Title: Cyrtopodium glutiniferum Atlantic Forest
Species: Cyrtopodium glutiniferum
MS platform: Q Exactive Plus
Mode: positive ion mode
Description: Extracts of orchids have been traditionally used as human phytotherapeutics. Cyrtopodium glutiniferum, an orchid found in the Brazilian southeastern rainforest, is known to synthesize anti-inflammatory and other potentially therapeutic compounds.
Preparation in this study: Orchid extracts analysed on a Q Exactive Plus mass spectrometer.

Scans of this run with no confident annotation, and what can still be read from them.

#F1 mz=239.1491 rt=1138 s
57.0706  12% <C4H9+>
81.0704  13% <C6H9+>
83.0861  15% <C6H11+>
89.0604  100% <C4H9O2+ (piece *CCOCCO)>
95.0864  19% <C7H11+>
107.0708  10% <C4H11O3+ (piece *OCCOCCO)>
109.1016  14% <C8H13+>
133.0865  42% <C6H13O3+ (piece *CCOCCOCCO)>
198.1856  17%
239.1459  15%
Result: [M+H]+ of C10H22O6, probably pentaethylene glycol, OCCOCCOCCOCCOCCO. (p = 0.75).
Structure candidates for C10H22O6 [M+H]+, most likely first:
  pentaethylene glycol, OCCOCCOCCOCCOCCO, p=0.75
  not listed, p=0.25

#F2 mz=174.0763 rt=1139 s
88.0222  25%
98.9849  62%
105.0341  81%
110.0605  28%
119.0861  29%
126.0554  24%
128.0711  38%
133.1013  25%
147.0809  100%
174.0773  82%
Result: Ion formula probably C7H12NO4+.

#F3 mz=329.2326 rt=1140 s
67.0549  23% <C5H7+>
81.0706  39% <C6H9+>
90.9773  32%
95.0863  38% <C7H11+>
98.9848  100%
99.0813  32% <C6H11O+>
125.0965  62% <C8H13O+>
275.2007  36% <C18H27O2+ (3 H2O lost)>
293.2116  98% <C18H29O3+ (2 H2O lost)>
311.2227  63% <C18H31O4+ (H2O lost)>
Result: Ion formula C18H33O5+; adduct and structure open. (p = 0.98)

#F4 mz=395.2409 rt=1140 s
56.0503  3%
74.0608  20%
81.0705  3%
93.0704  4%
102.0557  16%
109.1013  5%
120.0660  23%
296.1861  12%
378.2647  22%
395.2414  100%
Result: Low-mass fragments fit 120.0660 C4H10NO3+, 109.1013 C8H13+, 102.0557 C4H8NO2+, 93.0704 C7H9+, 81.0705 C6H9+, 74.0608 C3H8NO+. No formula scored well. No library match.

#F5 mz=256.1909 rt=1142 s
67.0549  16% <C5H7+>
70.0659  67% <C4H8N+>
81.0707  25% <C6H9+>
95.0858  7% <C7H11+>
109.1018  22% <C8H13+>
116.0712  100% <C5H10NO2+>
123.1171  17% <C9H15+>
137.0962  14% <C9H13O+>
142.1229  16% <C8H16NO+>
256.1907  28% <precursor>
Result: Ion C14H26NO3+, likely [M+H]+ of C14H25NO3; structure open. Likely class: Carboxylic acids and derivatives. (p = 0.86)

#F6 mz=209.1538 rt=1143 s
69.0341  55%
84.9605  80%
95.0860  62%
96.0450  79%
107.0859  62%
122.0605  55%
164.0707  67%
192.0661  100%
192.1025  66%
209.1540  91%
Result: Ion formula probably C13H21O2+.

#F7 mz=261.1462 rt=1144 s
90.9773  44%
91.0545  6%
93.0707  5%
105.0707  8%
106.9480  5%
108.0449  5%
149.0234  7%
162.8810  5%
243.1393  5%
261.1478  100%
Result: Ion formula C14H22NaO3+; adduct and structure open. This ion alone may not settle the call.

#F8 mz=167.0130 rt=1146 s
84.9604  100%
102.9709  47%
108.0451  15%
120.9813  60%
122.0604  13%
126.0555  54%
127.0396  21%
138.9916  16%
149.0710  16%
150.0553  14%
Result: Probably not a sample metabolite as such: calcium adduct ion, CaC5H7N2O2+. (p = 0.65)

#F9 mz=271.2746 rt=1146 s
57.0708  6% <C4H9+>
72.0816  6% <C4H10N+>
95.0860  5% <C7H11+>
109.1018  4% <C8H13+>
183.1746  4% <C12H23O+ (C4H12N2 lost)>
240.2327  100% <C15H30NO+ (CH5N lost)>
241.2361  22%
254.2485  10% <C16H32NO+ (NH3 lost)>
255.2518  3%
271.2750  46% <precursor>
Result: Tentatively N-[3-(methylamino)propyl]dodecanamide, CCCCCCCCCCCC(=O)NCCCNC or a related isomer (C16H34N2O, [M+H]+). (p = 0.64).
Structure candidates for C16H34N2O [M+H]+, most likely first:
  N-[3-(methylamino)propyl]dodecanamide, CCCCCCCCCCCC(=O)NCCCNC, p=0.64
  not listed, p=0.36

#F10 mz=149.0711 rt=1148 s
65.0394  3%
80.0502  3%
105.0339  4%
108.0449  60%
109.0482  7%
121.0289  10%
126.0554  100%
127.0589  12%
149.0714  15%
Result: Ion formula probably C8H9N2O+. Some main peaks are unassigned, so the spectrum may be mixed.

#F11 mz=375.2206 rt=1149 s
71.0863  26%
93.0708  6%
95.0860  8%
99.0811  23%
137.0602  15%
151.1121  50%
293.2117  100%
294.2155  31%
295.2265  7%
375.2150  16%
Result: Low-mass fragments fit 151.1121 C10H15O+, 137.0602 C8H9O2+, 99.0811 C6H11O+, 95.0860 C7H11+. No formula scored well. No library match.

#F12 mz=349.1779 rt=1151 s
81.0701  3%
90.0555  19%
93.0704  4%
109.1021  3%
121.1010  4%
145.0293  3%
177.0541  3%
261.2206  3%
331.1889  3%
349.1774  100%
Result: Ion formula probably C18H30KO4+. The call may need more than this one scan.

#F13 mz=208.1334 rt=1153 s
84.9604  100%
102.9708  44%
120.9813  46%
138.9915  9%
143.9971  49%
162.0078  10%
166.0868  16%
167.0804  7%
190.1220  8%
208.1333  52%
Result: Ion formula probably C12H18NO2+. The call may need more than this one scan. Some main peaks are unassigned, so the spectrum may be mixed.

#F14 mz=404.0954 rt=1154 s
106.0501  4% <C3H8NO3+>
152.0167  6% <C7H6NOS+>
164.0168  18% <C8H6NOS+>
328.0965  3%
360.0699  5% <C21H14NO3S+ (C2H4O lost)>
361.0746  4%
372.0716  5%
374.0939  8%
388.0646  4% <C22H14NO4S+ (CH4 lost)>
404.0960  100% <precursor>
Result: Ion formula probably C23H18NO4S+. (p = 0.56)

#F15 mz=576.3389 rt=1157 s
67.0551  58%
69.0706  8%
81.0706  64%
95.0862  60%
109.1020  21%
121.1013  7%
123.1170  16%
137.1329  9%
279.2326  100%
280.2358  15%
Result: Formula candidates: C28H50NO11+ (77% of fragment height). If C28H50NO11+: fragment formulas: 279.2326 C18H31O2+, 137.1329 C10H17+, 123.1170 C9H15+, 121.1013 C9H13+, 109.1020 C8H13+, 95.0862 C7H11+, 81.0706 C6H9+, 69.0706 C5H9+, 67.0551 C5H7+. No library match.

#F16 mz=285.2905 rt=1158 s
57.0708  4% <C4H9+>
58.0660  4%
71.0863  5% <C5H11+>
86.0970  4%
95.0864  5% <C7H11+>
109.1020  4%
183.1744  6% <C12H23O+>
240.2327  100% <C15H30NO+ (C2H7N lost)>
241.2361  24%
285.2906  62% <precursor>
Result: [M+H]+ of C17H36N2O; probably N-[3-(Dimethylamino)propyl]dodecanamide, CCCCCCCCCCCC(=O)NCCCN(C)C or a near isomer. (p = 0.89).
Structure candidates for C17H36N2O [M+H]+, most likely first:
  N-[3-(Dimethylamino)propyl]dodecanamide, CCCCCCCCCCCC(=O)NCCCN(C)C, p=0.89
  not listed, p=0.11

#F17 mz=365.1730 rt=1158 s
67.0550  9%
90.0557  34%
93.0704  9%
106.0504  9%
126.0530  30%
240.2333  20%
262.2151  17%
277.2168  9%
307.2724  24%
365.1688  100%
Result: Ion formula C18H30KO5+; adduct and structure open. This ion alone may not settle the call.

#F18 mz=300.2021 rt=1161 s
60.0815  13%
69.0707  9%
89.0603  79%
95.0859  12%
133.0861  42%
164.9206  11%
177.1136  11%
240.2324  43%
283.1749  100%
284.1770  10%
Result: Ion formula C12H30NO7+; adduct and structure open.

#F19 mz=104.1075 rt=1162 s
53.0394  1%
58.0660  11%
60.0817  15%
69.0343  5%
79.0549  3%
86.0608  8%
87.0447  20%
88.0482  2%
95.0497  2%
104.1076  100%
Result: Ion formula C5H14NO+; adduct and structure open.

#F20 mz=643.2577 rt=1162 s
195.0634  18% <C8H12NaO4+>
213.0740  8% <C8H14NaO5+>
281.1003  34% <C12H18NaO6+>
282.1039  4%
299.1103  9%
367.1370  17% <C16H24NaO8+>
368.1422  4%
385.1474  8%
453.1732  6%
643.2591  100% <precursor>
Result: [M+Na]+ of C28H44O15, probably CC(O)CC(=O)OC(C)CC(=O)OC(C)CC(=O)OC(C)CC(=O)OC(C)CC(=O)OC(C)CC(=O)OC(C)CC(=O)O. Likely class: Carboxylic acids and derivatives. (p = 0.80).
Structure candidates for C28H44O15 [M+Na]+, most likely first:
  CC(O)CC(=O)OC(C)CC(=O)OC(C)CC(=O)OC(C)CC(=O)OC(C)CC(=O)OC(C)CC(=O)OC(C)CC(=O)O, p=0.80
  not listed, p=0.20

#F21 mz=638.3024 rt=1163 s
69.0343  100% <C4H5O+>
70.0377  5%
87.0447  12% <C4H7O2+>
155.0706  19% <C8H11O3+>
173.0814  3%
241.1076  5% <C12H17O5+>
259.1182  7% <C12H19O6+>
345.1553  10% <C16H25O8+>
431.1942  4%
Result: [M+NH4]+ of C28H44O15, probably CC(O)CC(=O)OC(C)CC(=O)OC(C)CC(=O)OC(C)CC(=O)OC(C)CC(=O)OC(C)CC(=O)OC(C)CC(=O)O. (p = 0.77).
Structure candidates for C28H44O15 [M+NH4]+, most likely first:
  CC(O)CC(=O)OC(C)CC(=O)OC(C)CC(=O)OC(C)CC(=O)OC(C)CC(=O)OC(C)CC(=O)OC(C)CC(=O)O, p=0.77
  not listed, p=0.23

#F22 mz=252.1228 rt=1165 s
81.0341  8% <C5H5O+>
85.0291  11% <C4H5O2+>
98.9849  48%
178.0499  7% <C9H8NO3+ (C4H10O lost)>
196.0609  100% <C9H10NO4+ (C4H8 lost)>
197.0641  13%
224.0922  61% <C11H14NO4+ (C2H4 lost)>
225.0952  11%
235.1083  9%
252.1239  56% <precursor>
Result: [M+H]+ of C13H17NO4; best candidate, uncertain: CCOC(=O)c1cc(C(=O)OCC)c(C)nc1C. (p = 0.67).
Structure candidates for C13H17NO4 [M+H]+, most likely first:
  CCOC(=O)c1cc(C(=O)OCC)c(C)nc1C, p=0.67
  not listed, p=0.33

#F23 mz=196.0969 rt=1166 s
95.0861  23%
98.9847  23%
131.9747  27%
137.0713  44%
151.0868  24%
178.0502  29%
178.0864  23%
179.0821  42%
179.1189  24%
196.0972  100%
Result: Ion formula probably C10H14NO3+. The call may need more than this one scan.

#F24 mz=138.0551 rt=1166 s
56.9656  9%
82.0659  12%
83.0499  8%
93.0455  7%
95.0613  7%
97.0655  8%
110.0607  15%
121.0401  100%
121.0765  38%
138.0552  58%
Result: Ion formula probably C7H8NO2+. Some main peaks are unassigned, so the spectrum may be mixed.

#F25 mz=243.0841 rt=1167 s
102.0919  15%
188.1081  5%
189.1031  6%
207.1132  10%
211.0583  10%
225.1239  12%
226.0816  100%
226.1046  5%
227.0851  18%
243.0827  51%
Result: Mass differences fit CH4O to 211.0583. No formula scored well. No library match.

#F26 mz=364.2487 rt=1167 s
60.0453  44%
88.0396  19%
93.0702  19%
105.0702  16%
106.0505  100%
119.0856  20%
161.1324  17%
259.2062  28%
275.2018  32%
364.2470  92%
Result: Low-mass fragments fit 119.0856 C9H11+, 106.0505 C3H8NO3+, 105.0702 C8H9+, 93.0702 C7H9+, 88.0396 C3H6NO2+. No formula scored well. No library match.

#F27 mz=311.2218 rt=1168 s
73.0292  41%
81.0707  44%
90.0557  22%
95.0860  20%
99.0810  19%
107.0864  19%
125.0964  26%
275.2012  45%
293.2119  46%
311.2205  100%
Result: Mass differences fit H2O to 293.2119, 2 H2O to 275.2012. Low-mass fragments fit 125.0964 C8H13O+, 107.0864 C8H11+, 99.0810 C6H11O+, 95.0860 C7H11+, 90.0557 C3H8NO2+, 81.0707 C6H9+. No formula scored well. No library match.

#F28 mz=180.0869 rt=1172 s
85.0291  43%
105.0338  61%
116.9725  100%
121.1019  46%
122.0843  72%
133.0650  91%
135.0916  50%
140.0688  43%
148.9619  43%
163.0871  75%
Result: Ion C6H14NO5+, likely [M+H]+ of C6H13NO5; structure open. Some main peaks are unassigned, so the spectrum may be mixed.

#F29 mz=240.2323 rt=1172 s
57.0708  8% <C4H9+>
71.0864  7% <C5H11+>
81.0706  5% <C6H9+>
95.0861  9% <C7H11+>
96.0813  5% <C6H10N+>
109.1020  7% <C8H13+>
183.1750  5% <C12H23O+ (C3H7N lost)>
223.1083  5%
223.1445  5%
240.2327  100% <precursor>
Result: Ion C15H30NO+, likely [M+H]+ of C15H29NO; structure open. (p = 0.71)

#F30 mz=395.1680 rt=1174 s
67.0551  1% <C5H7+>
69.0706  2% <C5H9+>
95.9367  1%
101.0604  4% <C5H9O2+>
120.0653  2%
161.8785  1%
335.2189  1%
349.2131  1%
395.1683  100% <precursor>
Result: Ion formula C18H28NaO8+; adduct and structure open. A better scan would help confirm this. (p = 0.92)

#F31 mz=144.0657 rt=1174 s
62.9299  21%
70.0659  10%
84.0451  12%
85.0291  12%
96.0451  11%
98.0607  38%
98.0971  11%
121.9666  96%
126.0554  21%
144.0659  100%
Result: Ion formula C6H10NO3+; adduct and structure open.

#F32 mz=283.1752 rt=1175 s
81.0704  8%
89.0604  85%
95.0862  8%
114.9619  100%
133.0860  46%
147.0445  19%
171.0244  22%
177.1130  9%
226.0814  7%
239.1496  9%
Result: Ion formula probably C12H27O7+.

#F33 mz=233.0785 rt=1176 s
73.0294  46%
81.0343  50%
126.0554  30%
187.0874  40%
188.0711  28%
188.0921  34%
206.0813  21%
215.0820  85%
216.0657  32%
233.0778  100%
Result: Low-mass fragments fit 126.0554 C6H8NO2+. No formula scored well. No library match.

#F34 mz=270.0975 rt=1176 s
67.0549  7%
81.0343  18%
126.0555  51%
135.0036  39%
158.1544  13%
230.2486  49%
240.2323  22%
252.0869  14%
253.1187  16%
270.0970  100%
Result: Ion formula probably C12H16NO6+. The call may need more than this one scan.
